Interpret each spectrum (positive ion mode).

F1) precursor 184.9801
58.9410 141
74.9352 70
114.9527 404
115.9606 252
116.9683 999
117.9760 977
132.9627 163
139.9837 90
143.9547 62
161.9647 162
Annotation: Reads as inorganic or metal-containing ion. Confidence 0.80. Observed at 7.1 min.

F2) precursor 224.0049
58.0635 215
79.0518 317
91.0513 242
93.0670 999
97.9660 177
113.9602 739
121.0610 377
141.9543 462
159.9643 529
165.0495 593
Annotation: Reads as inorganic or metal-containing ion. Confidence 0.80. Observed at 7.3 min.

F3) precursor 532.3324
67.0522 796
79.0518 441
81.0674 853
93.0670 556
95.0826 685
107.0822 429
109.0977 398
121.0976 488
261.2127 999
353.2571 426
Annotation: Small ions: 121.0976 C4H13N2O2+. Observed at 7.4 min.

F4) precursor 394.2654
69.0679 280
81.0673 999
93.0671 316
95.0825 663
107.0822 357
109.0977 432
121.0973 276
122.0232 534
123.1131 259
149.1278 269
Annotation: Small ions: 149.1278 C6H17N2O2+, 121.0973 C4H13N2O2+. Observed at 7.4 min.

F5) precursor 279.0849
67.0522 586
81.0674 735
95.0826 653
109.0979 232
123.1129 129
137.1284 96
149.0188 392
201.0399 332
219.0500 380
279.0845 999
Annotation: No confident match or formula. Observed at 7.4 min.

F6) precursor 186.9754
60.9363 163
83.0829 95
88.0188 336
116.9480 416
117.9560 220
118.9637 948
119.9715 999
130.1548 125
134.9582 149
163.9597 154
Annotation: Reads as inorganic or metal-containing ion. Confidence 0.80. Observed at 7.5 min.

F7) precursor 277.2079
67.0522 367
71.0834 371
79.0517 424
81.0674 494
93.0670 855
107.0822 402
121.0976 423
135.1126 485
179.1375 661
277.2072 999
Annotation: Not annotated. Observed at 7.6 min.

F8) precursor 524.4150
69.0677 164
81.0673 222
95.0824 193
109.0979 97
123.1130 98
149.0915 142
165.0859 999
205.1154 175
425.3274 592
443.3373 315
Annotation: Small ions: 149.0915 C5H13N2O3+. Observed at 7.6 min.

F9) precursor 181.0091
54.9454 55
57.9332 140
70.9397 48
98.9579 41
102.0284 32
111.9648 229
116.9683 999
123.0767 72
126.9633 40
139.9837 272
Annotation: Reads as inorganic or metal-containing ion. Confidence 0.80. Observed at 7.6 min.

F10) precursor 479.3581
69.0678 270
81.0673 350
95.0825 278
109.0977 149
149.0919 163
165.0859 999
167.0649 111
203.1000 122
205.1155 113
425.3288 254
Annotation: Small ions: 149.0919 C5H13N2O3+. Observed at 7.6 min.

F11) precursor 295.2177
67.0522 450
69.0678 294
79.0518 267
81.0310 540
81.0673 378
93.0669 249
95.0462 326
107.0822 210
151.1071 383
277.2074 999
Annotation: Precursor loses H2O to 277.2074. Observed at 7.6 min.

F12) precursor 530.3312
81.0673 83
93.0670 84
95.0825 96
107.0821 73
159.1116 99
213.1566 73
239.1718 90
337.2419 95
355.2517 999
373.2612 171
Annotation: No annotation. Observed at 7.7 min.

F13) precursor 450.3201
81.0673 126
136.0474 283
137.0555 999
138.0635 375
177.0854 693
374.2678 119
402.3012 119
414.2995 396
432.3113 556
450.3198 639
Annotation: Precursor loses 2 H2O to 414.2995. Observed at 7.7 min.

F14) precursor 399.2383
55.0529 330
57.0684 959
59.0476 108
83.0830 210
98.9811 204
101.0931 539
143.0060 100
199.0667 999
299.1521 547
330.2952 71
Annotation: Best ion formula, uncertain: C21H35O7+. Another ion of the same compound would help confirm this. Some main peaks are unassigned, so the spectrum may be mixed. Observed at 7.7 min.

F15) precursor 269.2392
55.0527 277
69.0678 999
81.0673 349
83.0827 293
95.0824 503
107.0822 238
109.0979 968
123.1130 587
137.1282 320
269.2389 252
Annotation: No annotation. Observed at 7.7 min.

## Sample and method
Species: Mus musculus
Instrument: Q Exactive
Dataset: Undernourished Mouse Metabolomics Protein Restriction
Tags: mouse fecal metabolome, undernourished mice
